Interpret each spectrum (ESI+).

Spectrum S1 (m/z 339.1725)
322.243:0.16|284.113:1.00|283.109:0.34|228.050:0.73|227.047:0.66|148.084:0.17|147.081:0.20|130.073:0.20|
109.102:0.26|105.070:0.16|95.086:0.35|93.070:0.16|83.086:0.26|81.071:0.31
Small ions: 109.102 C8H13+, 105.070 C8H9+, 95.086 C7H11+, 93.070 C7H9+, 81.071 C6H9+. Retention 12.4 min.

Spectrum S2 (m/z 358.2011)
340.285:0.55|340.080:0.13|317.208:1.00|252.269:0.20|205.086:0.11 "C12H13O3+"|149.024:0.51 "C8H5O3+"|114.092:0.10|109.101:0.14 "C8H13+"|
95.086:0.32 "C7H11+"|92.071:0.26|91.055:0.91 "C7H7+"|83.086:0.15 "C6H11+"|81.071:0.21 "C6H9+"|74.061:0.19
Tentative composition C21H28NO4+. Retention 12.5 min.

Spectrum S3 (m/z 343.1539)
326.269:0.25|164.079:0.46|163.075:0.46 "C10H11O2+"|135.117:0.12 "C10H15+"|121.101:0.14 "C9H13+"|107.086:0.10 "C8H11+"|106.037:0.40|105.034:0.77 "C7H5O+"|
97.102:0.12 "C7H13+"|95.086:0.17 "C7H11+"|93.070:0.10 "C7H9+"|83.086:0.14 "C6H11+"|81.071:0.19 "C6H9+"|76.040:1.00
Likely formula C20H22O5 ([M+H]+, ion C20H23O5+). Retention 12.4 min.

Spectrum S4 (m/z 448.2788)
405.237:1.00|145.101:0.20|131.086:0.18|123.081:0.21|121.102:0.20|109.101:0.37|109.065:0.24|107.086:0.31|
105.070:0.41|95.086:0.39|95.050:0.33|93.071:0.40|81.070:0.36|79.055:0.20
Small ions: 145.101 C11H13+, 131.086 C10H11+, 123.081 C8H11O+, 121.102 C9H13+, 109.101 C8H13+, 109.065 C7H9O+, 107.086 C8H11+, 105.070 C8H9+, 95.086 C7H11+, 93.071 C7H9+, 81.070 C6H9+, 79.055 C6H7+. Retention 12.3 min.

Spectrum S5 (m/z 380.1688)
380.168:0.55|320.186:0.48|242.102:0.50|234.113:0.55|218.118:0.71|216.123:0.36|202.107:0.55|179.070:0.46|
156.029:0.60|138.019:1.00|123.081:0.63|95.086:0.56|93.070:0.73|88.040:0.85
Precursor loses C6H10O4 to 234.113, C6H10O5 to 218.118. Small ions: 123.081 C8H11O+, 95.086 C7H11+, 93.070 C7H9+, 88.040 C3H6NO2+. Retention 12.3 min.

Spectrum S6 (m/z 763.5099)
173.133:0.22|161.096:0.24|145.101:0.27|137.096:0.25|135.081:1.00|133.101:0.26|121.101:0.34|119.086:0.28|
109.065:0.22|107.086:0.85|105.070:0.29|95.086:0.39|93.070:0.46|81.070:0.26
Small ions: 173.133 C13H17+, 161.096 C11H13O+, 145.101 C11H13+, 137.096 C9H13O+, 135.081 C9H11O+, 133.101 C10H13+, 121.101 C9H13+, 119.086 C9H11+, 109.065 C7H9O+, 107.086 C8H11+, 105.070 C8H9+, 95.086 C7H11+, 93.070 C7H9+, 81.070 C6H9+. Retention 12.4 min.

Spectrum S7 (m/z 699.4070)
683.412:0.03|519.283:0.31|518.280:0.19|517.277:0.07 "C27H42NaO8+"|501.282:1.00 "C27H42NaO7+"|469.256:0.02|457.296:0.02|151.073:0.03
Likely formula C38H60O10 ([M+Na]+, ion C38H60NaO10+). Retention 12.3 min.

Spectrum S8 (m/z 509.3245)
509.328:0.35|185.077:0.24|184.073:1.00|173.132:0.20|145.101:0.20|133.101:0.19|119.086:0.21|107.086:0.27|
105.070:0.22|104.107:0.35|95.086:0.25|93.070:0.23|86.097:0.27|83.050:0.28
Small ions: 173.132 C13H17+, 145.101 C11H13+, 133.101 C10H13+, 119.086 C9H11+, 107.086 C8H11+, 105.070 C8H9+, 104.107 C5H14NO+, 95.086 C7H11+, 93.070 C7H9+, 83.050 C5H7O+. Commonly read as 104.107 (choline), though other structures fit. Retention 12.4 min.

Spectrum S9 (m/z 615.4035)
519.280:0.59|157.101:0.53 "C12H13+"|155.107:1.00 "C9H15O2+"|133.102:0.52 "C10H13+"|121.101:0.59 "C9H13+"|119.086:0.80 "C9H11+"|113.097:0.75 "C7H13O+"|109.102:0.92 "C8H13+"|
107.086:0.69 "C8H11+"|105.070:0.51 "C8H9+"|97.065:0.48 "C6H9O+"|95.086:0.99 "C7H11+"|93.070:0.60 "C7H9+"|81.070:0.75 "C6H9+"
Likely formula C40H54O5 ([M+H]+, ion C40H55O5+). Likely class: Prenol lipids. Retention 12.4 min.

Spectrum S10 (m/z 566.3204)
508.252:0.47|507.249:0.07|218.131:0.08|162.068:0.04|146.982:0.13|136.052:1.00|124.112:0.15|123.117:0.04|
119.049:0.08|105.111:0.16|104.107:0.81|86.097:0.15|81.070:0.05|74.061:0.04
Small ions: 124.112 C8H14N+, 104.107 C5H14NO+, 86.097 C5H12N+, 81.070 C6H9+. Commonly read as 104.107 (choline), though other structures fit. Retention 12.2 min.

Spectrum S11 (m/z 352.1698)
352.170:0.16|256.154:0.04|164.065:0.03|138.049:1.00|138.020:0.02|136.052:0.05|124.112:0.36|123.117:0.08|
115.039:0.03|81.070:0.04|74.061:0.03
Small ions: 124.112 C8H14N+, 123.117 C9H15+. Retention 12.1 min.

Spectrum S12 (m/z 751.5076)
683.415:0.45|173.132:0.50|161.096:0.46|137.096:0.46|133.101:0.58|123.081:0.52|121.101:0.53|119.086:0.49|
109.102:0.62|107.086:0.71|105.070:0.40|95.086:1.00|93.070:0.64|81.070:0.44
Candidate ion formulas, none certain: C53H67O3+ (95% of fragment height). Small ions: 173.132 C13H17+, 137.096 C9H13O+, 133.101 C10H13+, 123.081 C8H11O+, 121.101 C9H13+, 119.086 C9H11+, 109.102 C8H13+, 107.086 C8H11+, 105.070 C8H9+, 95.086 C7H11+, 93.070 C7H9+, 81.070 C6H9+. Retention 12.3 min.

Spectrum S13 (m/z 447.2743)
161.096:0.56 "C11H13O+"|145.101:0.53 "C11H13+"|133.101:0.59 "C10H13+"|127.039:0.72 "C6H7O3+"|123.081:0.64 "C8H11O+"|119.086:0.60 "C9H11+"|109.102:0.85 "C8H13+"|109.065:0.60 "C7H9O+"|
107.086:1.00 "C8H11+"|105.070:0.65 "C8H9+"|95.086:0.67 "C7H11+"|95.050:0.86 "C6H7O+"|93.070:0.97 "C7H9+"|81.070:0.65 "C6H9+"
Tentative composition C26H39O6+. Retention 12.2 min.

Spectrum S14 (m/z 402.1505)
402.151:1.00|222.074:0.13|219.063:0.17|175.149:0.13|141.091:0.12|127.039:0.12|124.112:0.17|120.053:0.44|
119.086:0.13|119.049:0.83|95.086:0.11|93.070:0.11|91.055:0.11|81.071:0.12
Candidate ion formulas, none certain: C16H24N3O9+ (87% of fragment height). If C16H24N3O9+: assigned ions: 219.063 C7H11N2O6+, 175.149 C13H19+, 141.091 C8H13O2+, 127.039 C6H7O3+, 124.112 C8H14N+, 119.086 C9H11+, 119.049 C8H7O+, 95.086 C7H11+, 93.070 C7H9+, 91.055 C7H7+, 81.071 C6H9+. Retention 12.2 min.

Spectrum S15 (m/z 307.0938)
307.094:1.00 "C17H16NaO4+ (precursor)"|215.179:0.08|163.075:0.93 "C10H11O2+"|135.117:0.07|121.101:0.09 "C9H13+"|109.101:0.11|107.086:0.09 "C8H11+"|105.070:0.06 "C8H9+"|
105.034:0.55 "C7H5O+"|95.086:0.15 "C7H11+"|93.070:0.13 "C7H9+"|91.055:0.05 "C7H7+"|81.071:0.17 "C6H9+"|79.055:0.08 "C6H7+"
Likely formula C17H16O4 ([M+Na]+, ion C17H16NaO4+). Retention 12.1 min.
Structure candidates for C17H16O4 [M+Na]+, most likely first: CC(COC(=O)c1ccccc1)OC(=O)c1ccccc1, p=0.47 | 3-benzoyloxypropyl benzoate, O=C(OCCCOC(=O)c1ccccc1)c1ccccc1, p=0.14 | other, p=0.39

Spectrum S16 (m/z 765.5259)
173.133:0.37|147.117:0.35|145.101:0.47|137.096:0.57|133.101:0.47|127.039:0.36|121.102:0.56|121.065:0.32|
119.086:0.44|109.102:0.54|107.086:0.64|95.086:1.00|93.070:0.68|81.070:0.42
Small ions: 173.133 C13H17+, 147.117 C11H15+, 145.101 C11H13+, 137.096 C9H13O+, 133.101 C10H13+, 127.039 C6H7O3+, 121.102 C9H13+, 121.065 C8H9O+, 119.086 C9H11+, 109.102 C8H13+, 107.086 C8H11+, 95.086 C7H11+, 93.070 C7H9+, 81.070 C6H9+. Retention 12.5 min.

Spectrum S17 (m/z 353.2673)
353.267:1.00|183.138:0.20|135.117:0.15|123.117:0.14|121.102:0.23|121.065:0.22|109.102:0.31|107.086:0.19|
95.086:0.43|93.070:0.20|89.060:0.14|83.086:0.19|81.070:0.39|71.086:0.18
Small ions: 135.117 C10H15+, 123.117 C9H15+, 121.102 C9H13+, 121.065 C8H9O+, 109.102 C8H13+, 107.086 C8H11+, 95.086 C7H11+, 93.070 C7H9+, 89.060 C4H9O2+, 83.086 C6H11+, 81.070 C6H9+. Commonly read as 89.060 (polyethylene glycol unit), though other structures fit. Retention 12.3 min.

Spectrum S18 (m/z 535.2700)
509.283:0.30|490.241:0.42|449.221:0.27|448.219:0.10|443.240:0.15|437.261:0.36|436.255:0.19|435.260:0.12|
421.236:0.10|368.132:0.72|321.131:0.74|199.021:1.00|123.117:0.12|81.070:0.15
Small ions: 123.117 C9H15+, 81.070 C6H9+. Retention 12.5 min.

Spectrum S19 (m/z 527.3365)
161.096:0.33 "C11H13O+"|133.101:0.30 "C10H13+"|133.086:0.46|123.081:0.35 "C8H11O+"|121.101:0.26 "C9H13+"|119.086:0.27 "C9H11+"|107.086:0.46 "C8H11+"|105.070:0.27 "C8H9+"|
95.086:0.42 "C7H11+"|93.070:0.37 "C7H9+"|89.060:1.00|85.102:0.26 "C6H13+"|83.050:0.30 "C5H7O+"|81.071:0.29 "C6H9+"
Tentative composition C32H47O6+. Retention 12.3 min.

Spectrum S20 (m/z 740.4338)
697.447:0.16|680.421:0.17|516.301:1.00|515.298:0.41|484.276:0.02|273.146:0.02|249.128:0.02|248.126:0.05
Tentative composition C40H63NNaO10+. Retention 12.4 min.

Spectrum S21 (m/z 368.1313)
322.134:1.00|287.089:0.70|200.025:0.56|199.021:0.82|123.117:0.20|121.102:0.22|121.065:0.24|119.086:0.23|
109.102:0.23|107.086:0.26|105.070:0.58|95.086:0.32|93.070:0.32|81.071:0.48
Small ions: 123.117 C9H15+, 121.102 C9H13+, 121.065 C8H9O+, 119.086 C9H11+, 109.102 C8H13+, 107.086 C8H11+, 105.070 C8H9+, 95.086 C7H11+, 93.070 C7H9+, 81.071 C6H9+. Retention 12.1 min.

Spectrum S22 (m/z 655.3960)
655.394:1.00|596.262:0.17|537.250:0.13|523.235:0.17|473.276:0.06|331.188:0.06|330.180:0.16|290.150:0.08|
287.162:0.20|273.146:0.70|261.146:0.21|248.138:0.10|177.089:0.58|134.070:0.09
No confident match or formula. Retention 12.4 min.

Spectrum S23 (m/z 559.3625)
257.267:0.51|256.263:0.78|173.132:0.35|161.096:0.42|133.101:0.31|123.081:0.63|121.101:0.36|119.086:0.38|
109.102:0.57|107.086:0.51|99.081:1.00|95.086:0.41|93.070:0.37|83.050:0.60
Small ions: 173.132 C13H17+, 161.096 C11H13O+, 133.101 C10H13+, 123.081 C8H11O+, 121.101 C9H13+, 119.086 C9H11+, 109.102 C8H13+, 107.086 C8H11+, 99.081 C6H11O+, 95.086 C7H11+, 93.070 C7H9+, 83.050 C5H7O+. Retention 12.3 min.

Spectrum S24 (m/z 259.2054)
259.206:1.00 "C18H27O+ (precursor)"|241.195:0.53 "C18H25+ (H2O lost)"|175.148:0.26 "C13H19+ (C5H8O lost)"|171.117:0.19 "C13H15+ (C5H12O lost)"|161.132:0.23 "C12H17+ (C6H10O lost)"|159.117:0.19 "C12H15+"|147.065:0.41|133.101:0.19 "C10H13+"|
129.055:0.84|129.018:0.54|111.044:0.47|105.070:0.45 "C8H9+"|101.060:0.65|83.050:0.21 "C5H7O+"
Tentative composition C18H27O+. Retention 12.4 min.

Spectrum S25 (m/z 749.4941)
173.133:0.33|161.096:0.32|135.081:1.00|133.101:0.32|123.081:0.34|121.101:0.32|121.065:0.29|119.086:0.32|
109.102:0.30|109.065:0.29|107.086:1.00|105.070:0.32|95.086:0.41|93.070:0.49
Candidate ion formulas, none certain: C41H69N2O10+ (100% of fragment height). Small ions: 173.133 C13H17+, 161.096 C11H13O+, 135.081 C9H11O+, 133.101 C10H13+, 123.081 C8H11O+, 121.101 C9H13+, 121.065 C8H9O+, 119.086 C9H11+, 109.102 C8H13+, 109.065 C7H9O+, 107.086 C8H11+, 105.070 C8H9+, 95.086 C7H11+, 93.070 C7H9+. Retention 12.2 min.

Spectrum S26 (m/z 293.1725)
293.172:1.00 "C15H26NaO4+ (precursor)"|275.201:0.10|123.117:0.08 "C9H15+"|123.081:0.13 "C8H11O+"|121.101:0.14 "C9H13+"|119.086:0.07 "C9H11+"|109.102:0.13 "C8H13+"|109.065:0.16 "C7H9O+"|
107.086:0.13 "C8H11+"|105.070:0.08 "C8H9+"|97.065:0.09 "C6H9O+"|95.086:0.15 "C7H11+"|93.070:0.10 "C7H9+"|81.071:0.15 "C6H9+"
Tentative composition C15H26NaO4+. This spectrum alone may not be enough to confirm it. Retention 12.2 min.

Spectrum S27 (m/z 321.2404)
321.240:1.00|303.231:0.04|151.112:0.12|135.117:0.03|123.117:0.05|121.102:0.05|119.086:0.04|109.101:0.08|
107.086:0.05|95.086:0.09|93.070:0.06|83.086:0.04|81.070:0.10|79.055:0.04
Candidate ion formulas, none certain: C18H34NaO3+ (96% of fragment height). Precursor loses H2O to 303.231. Small ions: 123.117 C9H15+, 121.102 C9H13+, 119.086 C9H11+, 109.101 C8H13+, 107.086 C8H11+, 95.086 C7H11+, 93.070 C7H9+, 83.086 C6H11+, 81.070 C6H9+. Retention 12.5 min.

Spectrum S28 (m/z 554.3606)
526.251:0.03|495.243:0.03|211.206:0.05 "C14H27O+"|184.073:0.17 "C5H15NO4P+"|168.079:0.45 "C5H15NO3P+"|125.000:0.10 "C2H6O4P+"|119.086:0.04|109.102:0.04 "C8H13+"|
105.071:0.04|104.107:1.00 "C5H14NO+"|95.086:0.06 "C7H11+"|91.055:0.04 "C7H7+"|86.097:0.21 "C5H12N+"|81.071:0.06 "C6H9+"
Tentative composition C30H53NO6P+. Likely class: Glycerophospholipids. Retention 12.4 min.

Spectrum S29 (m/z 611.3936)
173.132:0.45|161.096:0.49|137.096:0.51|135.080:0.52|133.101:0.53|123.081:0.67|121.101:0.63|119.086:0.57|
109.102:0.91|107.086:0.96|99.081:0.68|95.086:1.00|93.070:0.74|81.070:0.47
Candidate ion formulas, none certain: C37H55O7+ (100% of fragment height). If right, neutral C37H54O7, [M+H]+. If C37H55O7+: fragment formulas: 173.132 C13H17+, 161.096 C11H13O+, 137.096 C9H13O+, 135.080 C9H11O+, 133.101 C10H13+, 123.081 C8H11O+, 121.101 C9H13+, 119.086 C9H11+, 109.102 C8H13+, 107.086 C8H11+, 99.081 C6H11O+, 95.086 C7H11+, 93.070 C7H9+, 81.070 C6H9+. Retention 12.3 min.

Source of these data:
Listed for the study as a whole: Fungi, Bacteria, Eukaryota
Preparation in this study: Sediment extracts analysed by UHPLC coupled to Q Exactive Orbitrap mass spectrometer.
Study design: Ocean sediments from the Arctic and the Gulf of Maine were profiled by untargeted metabolomics. The runs are single environmental samples with no treatment groups.
Method: UHPLC Q Exactive Orbitrap
Material: ocean sediment
Data set: Ocean Sediments
MassIVE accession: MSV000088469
